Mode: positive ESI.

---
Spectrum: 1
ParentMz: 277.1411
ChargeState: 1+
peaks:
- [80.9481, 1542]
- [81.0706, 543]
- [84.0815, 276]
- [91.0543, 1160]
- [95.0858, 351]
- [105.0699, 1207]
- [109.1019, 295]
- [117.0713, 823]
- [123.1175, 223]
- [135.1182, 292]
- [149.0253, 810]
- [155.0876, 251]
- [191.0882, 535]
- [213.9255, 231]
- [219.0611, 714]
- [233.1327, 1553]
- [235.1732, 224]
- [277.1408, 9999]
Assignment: Small ions: 123.1175 C9H15+, 109.1019 C8H13+, 105.0699 C8H9+, 95.0858 C7H11+, 91.0543 C7H7+, 84.0815 C5H10N+, 81.0706 C6H9+. No confident formula. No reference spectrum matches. RT 251 s.

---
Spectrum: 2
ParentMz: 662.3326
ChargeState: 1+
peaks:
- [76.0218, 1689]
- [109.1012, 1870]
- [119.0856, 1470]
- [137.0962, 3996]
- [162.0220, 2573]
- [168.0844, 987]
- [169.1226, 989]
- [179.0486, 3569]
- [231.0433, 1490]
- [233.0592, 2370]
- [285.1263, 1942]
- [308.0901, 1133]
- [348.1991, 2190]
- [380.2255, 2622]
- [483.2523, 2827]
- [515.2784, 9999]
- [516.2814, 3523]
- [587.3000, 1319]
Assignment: Tentative composition C30H52N3O11S+. RT 248 s.
Peak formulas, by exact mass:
- 76.0218 C2H6NS+
- 109.1012 C8H13+
- 119.0856 C9H11+
- 137.0962 C9H13O+
- 162.0220 C5H8NO3S+
- 168.0844 C9H14NS+
- 169.1226 C10H17O2+
- 348.1991 C20H30NO2S+
- 587.3000 C28H47N2O9S+ (loss of C2H5NO2)

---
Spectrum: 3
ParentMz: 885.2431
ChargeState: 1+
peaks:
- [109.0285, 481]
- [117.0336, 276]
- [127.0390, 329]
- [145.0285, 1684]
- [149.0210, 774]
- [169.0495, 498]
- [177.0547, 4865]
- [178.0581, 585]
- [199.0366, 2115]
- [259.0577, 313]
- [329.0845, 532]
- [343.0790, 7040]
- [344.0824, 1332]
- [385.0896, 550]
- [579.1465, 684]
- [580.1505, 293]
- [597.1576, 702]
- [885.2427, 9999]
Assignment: [M+Na]+ of C40H46O21; a weak lead is COc1cc(C=CC(=O)OCC2OC(COC(C)=O)(OC3OC(COC(C)=O)C(O)C(OC(C)=O)C3OC(C)=O)C(OC(=O)C=Cc3ccc(O)c(OC)c3)C2O)ccc1O or something close to it. Likely class: Carboxylic acids and derivatives. RT 250 s.
Structure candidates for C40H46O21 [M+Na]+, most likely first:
- 0.30 COc1cc(C=CC(=O)OCC2OC(COC(C)=O)(OC3OC(COC(C)=O)C(OC(C)=O)C(O)C3OC(C)=O)C(OC(=O)C=Cc3ccc(O)c(OC)c3)C2O)ccc1O
- 0.19 COc1cc(C=CC(=O)OCC2OC(COC(C)=O)(OC3OC(COC(C)=O)C(O)C(OC(C)=O)C3OC(C)=O)C(OC(=O)C=Cc3ccc(O)c(OC)c3)C2O)ccc1O
- 0.12 COc1cc(C=CC(=O)OCC2OC(COC(C)=O)(OC3OC(COC(C)=O)C(OC(C)=O)C(OC(C)=O)C3O)C(OC(=O)C=Cc3ccc(O)c(OC)c3)C2O)ccc1O
- 0.06 COc1cc(C=CC(=O)OCC2OC(CO)(OC3OC(COC(C)=O)C(OC(C)=O)C(OC(C)=O)C3OC(C)=O)C(OC(=O)C=Cc3ccc(O)c(OC)c3)C2O)ccc1O
- 0.33 something else
Peak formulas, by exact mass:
- 109.0285 C6H5O2+
- 127.0390 C6H7O3+
- 145.0285 C9H5O2+
- 149.0210 C6H6NaO3+
- 169.0495 C8H9O4+
- 177.0547 C10H9O3+
- 199.0366 C10H8NaO3+
- 259.0577 C12H12NaO5+
- 329.0845 C12H18NaO9+
- 343.0790 C16H16NaO7+
- 885.2427 C40H46NaO21+ (precursor)

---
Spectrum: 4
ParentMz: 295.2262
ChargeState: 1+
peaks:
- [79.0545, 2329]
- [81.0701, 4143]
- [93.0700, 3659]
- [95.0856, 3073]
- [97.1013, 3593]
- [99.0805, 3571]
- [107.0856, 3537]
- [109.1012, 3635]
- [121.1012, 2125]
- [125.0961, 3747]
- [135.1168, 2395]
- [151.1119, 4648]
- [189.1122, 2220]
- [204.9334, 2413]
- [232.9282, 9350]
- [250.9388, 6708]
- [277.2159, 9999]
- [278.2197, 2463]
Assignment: Tentative composition C18H31O3+. RT 256 s.
Peak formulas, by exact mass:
- 79.0545 C6H7+
- 81.0701 C6H9+
- 93.0700 C7H9+
- 95.0856 C7H11+
- 97.1013 C7H13+ (loss of C11H18O3)
- 99.0805 C6H11O+ (loss of C12H20O2)
- 107.0856 C8H11+ (loss of C10H20O3)
- 109.1012 C8H13+ (loss of C10H18O3)
- 121.1012 C9H13+ (loss of C9H18O3)
- 125.0961 C8H13O+ (loss of C10H18O2)
- 135.1168 C10H15+ (loss of C8H16O3)
- 151.1119 C10H15O+ (loss of C8H16O2)
- 277.2159 C18H29O2+ (loss of H2O)

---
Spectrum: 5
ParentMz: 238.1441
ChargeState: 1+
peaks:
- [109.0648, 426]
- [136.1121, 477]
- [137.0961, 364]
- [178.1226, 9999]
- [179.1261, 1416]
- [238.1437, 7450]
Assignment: Ion C13H20NO3+, likely [M+H]+ of C13H19NO3; structure open. RT 240 s.
Peak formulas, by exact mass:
- 109.0648 C7H9O+ (loss of C6H11NO2)
- 136.1121 C9H14N+ (loss of C4H6O3)
- 178.1226 C11H16NO+ (loss of C2H4O2)
- 238.1437 C13H20NO3+ (precursor)

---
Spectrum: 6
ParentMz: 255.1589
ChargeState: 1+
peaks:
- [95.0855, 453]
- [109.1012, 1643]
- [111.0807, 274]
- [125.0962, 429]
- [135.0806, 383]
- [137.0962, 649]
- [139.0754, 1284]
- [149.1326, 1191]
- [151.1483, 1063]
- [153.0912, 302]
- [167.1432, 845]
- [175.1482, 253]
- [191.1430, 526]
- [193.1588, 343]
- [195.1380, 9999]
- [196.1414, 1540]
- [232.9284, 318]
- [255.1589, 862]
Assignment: Ion C14H23O4+, likely [M+H]+ of C14H22O4; structure open. RT 249 s.
Peak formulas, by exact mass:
- 95.0855 C7H11+ (loss of C7H12O4)
- 109.1012 C8H13+ (loss of C6H10O4)
- 125.0962 C8H13O+ (loss of C6H10O3)
- 137.0962 C9H13O+ (loss of C5H10O3)
- 139.0754 C8H11O2+ (loss of C6H12O2)
- 149.1326 C11H17+ (loss of C3H6O4)
- 151.1483 C11H19+ (loss of C3H4O4)
- 167.1432 C11H19O+ (loss of C3H4O3)
- 191.1430 C13H19O+ (loss of CH2O2 + H2O)
- 195.1380 C12H19O2+ (loss of C2H4O2)
- 255.1589 C14H23O4+ (precursor)

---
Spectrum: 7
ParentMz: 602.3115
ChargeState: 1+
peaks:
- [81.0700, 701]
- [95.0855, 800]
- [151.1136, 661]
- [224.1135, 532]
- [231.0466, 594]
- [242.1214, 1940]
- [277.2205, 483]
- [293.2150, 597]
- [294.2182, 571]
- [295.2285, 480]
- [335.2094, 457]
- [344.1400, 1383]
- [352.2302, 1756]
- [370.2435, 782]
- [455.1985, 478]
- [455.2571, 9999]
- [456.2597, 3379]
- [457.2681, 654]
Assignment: Small ions: 95.0855 C7H11+, 81.0700 C6H9+. No confident formula. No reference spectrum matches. RT 247 s.

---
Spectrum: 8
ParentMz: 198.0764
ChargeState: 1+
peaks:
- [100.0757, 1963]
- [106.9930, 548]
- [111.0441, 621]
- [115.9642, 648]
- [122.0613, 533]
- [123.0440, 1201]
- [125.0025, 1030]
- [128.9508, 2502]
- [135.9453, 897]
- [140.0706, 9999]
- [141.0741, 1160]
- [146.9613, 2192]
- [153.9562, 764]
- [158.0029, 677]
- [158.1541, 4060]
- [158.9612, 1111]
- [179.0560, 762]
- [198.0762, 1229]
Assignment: Tentative composition C9H12NO4+. RT 241 s.
Peak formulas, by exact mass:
- 100.0757 C5H10NO+ (loss of C4H2O3)
- 111.0441 C6H7O2+ (loss of C3H5NO2)
- 123.0440 C7H7O2+ (loss of C2H5NO2)
- 140.0706 C7H10NO2+ (loss of C2H2O2)
- 198.0762 C9H12NO4+ (precursor)

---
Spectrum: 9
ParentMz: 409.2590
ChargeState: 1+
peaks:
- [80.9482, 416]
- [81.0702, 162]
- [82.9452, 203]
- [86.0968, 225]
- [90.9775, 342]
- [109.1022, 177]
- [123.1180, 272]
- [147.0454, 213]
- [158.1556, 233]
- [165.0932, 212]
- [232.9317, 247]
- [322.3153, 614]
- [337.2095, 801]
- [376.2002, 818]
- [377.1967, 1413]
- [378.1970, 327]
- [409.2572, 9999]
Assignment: Small ions: 123.1180 C9H15+, 109.1022 C8H13+, 86.0968 C5H12N+, 81.0702 C6H9+. No confident formula. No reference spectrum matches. RT 259 s.

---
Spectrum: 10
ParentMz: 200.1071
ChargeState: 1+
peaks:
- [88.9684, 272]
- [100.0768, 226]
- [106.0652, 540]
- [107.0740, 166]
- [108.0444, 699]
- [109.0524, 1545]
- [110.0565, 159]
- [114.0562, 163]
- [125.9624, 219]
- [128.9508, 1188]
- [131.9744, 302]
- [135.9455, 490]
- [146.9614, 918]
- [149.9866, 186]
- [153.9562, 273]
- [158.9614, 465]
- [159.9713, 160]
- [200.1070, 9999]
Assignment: Ion formula C13H14NO+; adduct and structure open. A better scan would help confirm this. RT 259 s.

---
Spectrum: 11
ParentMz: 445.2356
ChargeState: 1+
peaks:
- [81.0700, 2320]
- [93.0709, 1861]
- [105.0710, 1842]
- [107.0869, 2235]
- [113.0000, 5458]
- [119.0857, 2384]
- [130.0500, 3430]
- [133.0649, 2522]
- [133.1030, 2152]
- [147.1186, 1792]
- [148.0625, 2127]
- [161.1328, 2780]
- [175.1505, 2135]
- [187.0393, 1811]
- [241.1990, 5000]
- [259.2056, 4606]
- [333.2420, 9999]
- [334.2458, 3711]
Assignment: Ion C22H38O7P+, likely [M+H]+ of C22H37O7P; structure open. RT 256 s.
Structure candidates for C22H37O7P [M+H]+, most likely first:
- 0.08 CCC=CCC=CCC=CCC=CCCCCC(=O)OCC(O)COP(=O)(O)OC (in silico)
- 0.03 CCC=CCC=CCC=CCC=CCCCCC(=O)OC(CO)COP(=O)(O)OC (in silico)
- 0.89 something else
Peak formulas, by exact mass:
- 81.0700 C6H9+
- 93.0709 C7H9+
- 105.0710 C8H9+
- 113.0000 CH6O4P+
- 119.0857 C9H11+
- 133.0649 C9H9O+
- 161.1328 C12H17+
- 187.0393 C11H7O3+
- 259.2056 C18H27O+ (loss of C4H11O6P)
- 333.2420 C21H33O3+ (loss of CH5O4P)

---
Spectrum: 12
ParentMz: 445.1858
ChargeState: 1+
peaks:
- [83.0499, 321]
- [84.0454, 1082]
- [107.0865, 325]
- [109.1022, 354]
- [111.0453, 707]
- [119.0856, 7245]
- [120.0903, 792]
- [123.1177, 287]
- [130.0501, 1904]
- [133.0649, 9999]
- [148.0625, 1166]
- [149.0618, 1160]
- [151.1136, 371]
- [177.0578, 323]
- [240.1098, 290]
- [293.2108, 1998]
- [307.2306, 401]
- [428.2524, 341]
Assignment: Tentative composition C24H29O8+. A better scan would help confirm this. RT 240 s.
Peak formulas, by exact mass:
- 119.0856 C9H11+
- 133.0649 C9H9O+

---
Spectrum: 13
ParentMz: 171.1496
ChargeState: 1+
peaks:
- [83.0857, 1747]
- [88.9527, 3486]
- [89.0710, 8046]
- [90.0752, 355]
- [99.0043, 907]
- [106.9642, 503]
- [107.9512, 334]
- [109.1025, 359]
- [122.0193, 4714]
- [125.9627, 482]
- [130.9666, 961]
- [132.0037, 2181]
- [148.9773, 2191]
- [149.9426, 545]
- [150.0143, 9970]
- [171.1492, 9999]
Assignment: Tentative composition C9H19N2O+. The call may need more than this one scan. Much of the strong signal is not assigned to this ion. RT 255 s.

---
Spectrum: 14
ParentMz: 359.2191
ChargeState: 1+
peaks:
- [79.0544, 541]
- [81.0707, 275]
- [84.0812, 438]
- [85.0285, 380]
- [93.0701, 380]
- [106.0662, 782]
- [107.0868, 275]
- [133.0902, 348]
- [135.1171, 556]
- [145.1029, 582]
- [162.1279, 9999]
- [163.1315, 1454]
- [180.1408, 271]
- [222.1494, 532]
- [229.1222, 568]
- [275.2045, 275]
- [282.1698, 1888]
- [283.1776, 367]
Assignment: Ion formula C20H32NaO4+; adduct and structure open. Another ion of the same compound would help confirm this. Much of the strong signal is not assigned to this ion. RT 254 s.

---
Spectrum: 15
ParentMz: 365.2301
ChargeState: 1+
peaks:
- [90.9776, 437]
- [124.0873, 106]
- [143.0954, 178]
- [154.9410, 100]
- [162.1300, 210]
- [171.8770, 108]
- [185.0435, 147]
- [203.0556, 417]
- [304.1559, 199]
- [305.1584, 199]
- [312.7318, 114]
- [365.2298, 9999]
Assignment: Ion formula C21H33O5+; adduct and structure open. A better scan would help confirm this. RT 252 s.

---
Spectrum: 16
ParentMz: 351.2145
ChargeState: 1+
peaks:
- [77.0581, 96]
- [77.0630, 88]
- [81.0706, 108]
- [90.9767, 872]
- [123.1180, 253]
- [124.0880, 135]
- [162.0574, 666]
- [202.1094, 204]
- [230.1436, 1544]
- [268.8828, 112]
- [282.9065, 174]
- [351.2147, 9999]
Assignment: Tentative composition C20H31O5+. A better scan would help confirm this. RT 252 s.

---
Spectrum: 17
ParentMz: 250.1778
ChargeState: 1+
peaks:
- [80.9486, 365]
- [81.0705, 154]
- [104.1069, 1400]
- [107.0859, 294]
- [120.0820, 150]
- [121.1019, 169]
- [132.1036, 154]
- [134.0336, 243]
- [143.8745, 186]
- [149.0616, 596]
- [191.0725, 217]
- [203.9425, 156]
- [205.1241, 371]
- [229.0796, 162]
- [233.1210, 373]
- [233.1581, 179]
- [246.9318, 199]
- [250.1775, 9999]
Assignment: Ion formula C13H25NNaO2+; adduct and structure open. Another ion of the same compound would help confirm this. RT 243 s.

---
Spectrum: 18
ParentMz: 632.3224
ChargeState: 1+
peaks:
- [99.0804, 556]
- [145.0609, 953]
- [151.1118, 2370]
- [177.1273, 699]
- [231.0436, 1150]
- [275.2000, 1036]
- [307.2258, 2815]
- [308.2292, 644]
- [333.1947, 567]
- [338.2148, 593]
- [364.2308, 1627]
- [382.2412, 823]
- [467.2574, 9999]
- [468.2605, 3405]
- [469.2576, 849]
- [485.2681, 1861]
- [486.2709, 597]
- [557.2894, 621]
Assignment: Tentative composition C29H50N3O10S+. A better scan would help confirm this. RT 239 s.
Peak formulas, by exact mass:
- 99.0804 C6H11O+
- 145.0609 C5H9N2O3+
- 151.1118 C10H15O+
- 177.1273 C12H17O+
- 275.2000 C18H27O2+
- 307.2258 C19H31O3+
- 333.1947 C22H25N2O+
- 338.2148 C19H32NO2S+
- 557.2894 C27H45N2O8S+ (loss of C2H5NO2)

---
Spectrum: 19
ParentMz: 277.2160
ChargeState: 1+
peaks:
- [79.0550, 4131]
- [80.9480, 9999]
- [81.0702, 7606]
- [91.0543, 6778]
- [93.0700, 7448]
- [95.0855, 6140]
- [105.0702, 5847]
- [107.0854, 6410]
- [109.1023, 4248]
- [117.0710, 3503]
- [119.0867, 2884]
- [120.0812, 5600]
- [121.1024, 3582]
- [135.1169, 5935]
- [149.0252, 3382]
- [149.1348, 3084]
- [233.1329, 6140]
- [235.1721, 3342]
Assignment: Small ions: 135.1169 C10H15+, 109.1023 C8H13+, 107.0854 C8H11+, 105.0702 C8H9+, 95.0855 C7H11+, 93.0700 C7H9+, 91.0543 C7H7+, 81.0702 C6H9+, 79.0550 C6H7+. No confident formula. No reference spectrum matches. RT 255 s.

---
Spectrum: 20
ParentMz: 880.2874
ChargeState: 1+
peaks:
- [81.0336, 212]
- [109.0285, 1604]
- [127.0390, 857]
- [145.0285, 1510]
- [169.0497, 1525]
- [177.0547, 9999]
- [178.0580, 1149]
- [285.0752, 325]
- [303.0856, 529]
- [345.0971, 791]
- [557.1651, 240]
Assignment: [M+NH4]+ of C40H46O21; a weak lead is COc1cc(C=CC(=O)OCC2OC(COC(C)=O)(OC3OC(COC(C)=O)C(O)C(OC(C)=O)C3OC(C)=O)C(OC(=O)C=Cc3ccc(O)c(OC)c3)C2O)ccc1O or something close to it. RT 250 s.
Structure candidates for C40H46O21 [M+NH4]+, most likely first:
- 0.30 COc1cc(C=CC(=O)OCC2OC(COC(C)=O)(OC3OC(COC(C)=O)C(OC(C)=O)C(O)C3OC(C)=O)C(OC(=O)C=Cc3ccc(O)c(OC)c3)C2O)ccc1O
- 0.19 COc1cc(C=CC(=O)OCC2OC(COC(C)=O)(OC3OC(COC(C)=O)C(O)C(OC(C)=O)C3OC(C)=O)C(OC(=O)C=Cc3ccc(O)c(OC)c3)C2O)ccc1O
- 0.09 COc1cc(C=CC(=O)OCC2OC(COC(C)=O)(OC3OC(COC(C)=O)C(OC(C)=O)C(OC(C)=O)C3O)C(OC(=O)C=Cc3ccc(O)c(OC)c3)C2O)ccc1O
- 0.42 something else
Peak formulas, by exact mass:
- 109.0285 C6H5O2+
- 127.0390 C6H7O3+
- 145.0285 C9H5O2+
- 169.0497 C8H9O4+
- 177.0547 C10H9O3+
- 303.0856 C16H15O6+
- 345.0971 C18H17O7+

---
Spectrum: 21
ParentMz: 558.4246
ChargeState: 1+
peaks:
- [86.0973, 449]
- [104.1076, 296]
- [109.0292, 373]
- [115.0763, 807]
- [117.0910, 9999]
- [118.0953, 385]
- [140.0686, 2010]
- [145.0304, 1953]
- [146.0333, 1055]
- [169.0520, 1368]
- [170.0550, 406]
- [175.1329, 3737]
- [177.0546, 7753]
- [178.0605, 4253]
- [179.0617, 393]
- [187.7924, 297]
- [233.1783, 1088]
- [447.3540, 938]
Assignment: Tentatively PPG (9), CC(O)COC(C)COC(C)COC(C)COC(C)COC(C)COC(C)COC(C)COC(C)CO (C27H56O10, [M+NH4]+). RT 247 s.
Structure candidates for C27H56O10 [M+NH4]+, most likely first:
- 0.52 PPG (9), CC(O)COC(C)COC(C)COC(C)COC(C)COC(C)COC(C)COC(C)COC(C)CO
- 0.48 something else
Peak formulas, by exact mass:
- 115.0763 C6H11O2+
- 117.0910 C6H13O2+
- 175.1329 C9H19O3+
- 177.0546 C10H9O3+
- 233.1783 C15H23NO+•

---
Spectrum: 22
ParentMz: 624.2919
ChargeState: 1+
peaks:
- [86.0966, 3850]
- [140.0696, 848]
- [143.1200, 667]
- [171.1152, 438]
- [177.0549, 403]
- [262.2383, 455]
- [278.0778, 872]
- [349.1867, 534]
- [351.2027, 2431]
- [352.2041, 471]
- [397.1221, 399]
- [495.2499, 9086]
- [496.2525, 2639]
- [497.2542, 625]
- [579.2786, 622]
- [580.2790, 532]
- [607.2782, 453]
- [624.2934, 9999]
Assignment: Tentative composition C28H47N3NaO9S+. Likely class: Carboxylic acids and derivatives. A better scan would help confirm this. RT 244 s.
Peak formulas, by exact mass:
- 86.0966 C5H12N+
- 140.0696 C7H10NO2+
- 177.0549 C10H9O3+
- 262.2383 C14H32NO3+
- 495.2499 C23H40N2NaO6S+ (loss of C5H7NO3)
- 624.2934 C28H47N3NaO9S+ (precursor)

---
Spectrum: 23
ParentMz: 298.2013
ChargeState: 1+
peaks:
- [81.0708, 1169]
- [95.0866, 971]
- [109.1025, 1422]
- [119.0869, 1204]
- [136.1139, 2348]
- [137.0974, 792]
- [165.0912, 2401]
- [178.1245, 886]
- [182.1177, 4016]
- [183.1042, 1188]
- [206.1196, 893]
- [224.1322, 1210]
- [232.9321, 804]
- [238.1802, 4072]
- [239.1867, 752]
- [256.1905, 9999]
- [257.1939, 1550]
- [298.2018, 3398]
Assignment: Tentative composition C16H28NO4+. RT 252 s.
Peak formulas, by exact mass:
- 81.0708 C6H9+
- 95.0866 C7H11+
- 165.0912 C10H13O2+ (loss of C6H15NO2)
- 182.1177 C10H16NO2+ (loss of C6H12O2)
- 183.1042 C13H13N+•
- 238.1802 C14H24NO2+ (loss of C2H4O2)
- 256.1905 C14H26NO3+ (loss of C2H2O)
- 298.2018 C16H28NO4+ (precursor)

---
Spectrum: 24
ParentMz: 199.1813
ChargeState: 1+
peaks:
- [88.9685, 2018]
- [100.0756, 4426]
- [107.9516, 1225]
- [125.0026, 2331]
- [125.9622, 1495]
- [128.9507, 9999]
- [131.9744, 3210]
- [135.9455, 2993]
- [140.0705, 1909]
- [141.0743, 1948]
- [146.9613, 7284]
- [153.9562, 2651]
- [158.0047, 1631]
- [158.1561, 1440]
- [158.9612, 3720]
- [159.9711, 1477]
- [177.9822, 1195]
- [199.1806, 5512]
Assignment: Tentative composition C11H23N2O+. The call may need more than this one scan. Much of the strong signal is not assigned to this ion. RT 249 s.

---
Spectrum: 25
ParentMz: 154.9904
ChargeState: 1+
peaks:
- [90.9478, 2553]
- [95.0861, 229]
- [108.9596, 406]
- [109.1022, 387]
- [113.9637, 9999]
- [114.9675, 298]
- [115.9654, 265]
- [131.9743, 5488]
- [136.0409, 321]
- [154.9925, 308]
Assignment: Reads as inorganic or metal-containing ion. RT 240 s.

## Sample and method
Sample origin: Zea mays
Acquired on: Q-Exactive
Preparation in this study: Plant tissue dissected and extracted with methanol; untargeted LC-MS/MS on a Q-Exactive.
Extract: methanol
Treatment: untreated control
Material: corn plant tissue
Dataset: Corn-Bacillus Interaction V
MassIVE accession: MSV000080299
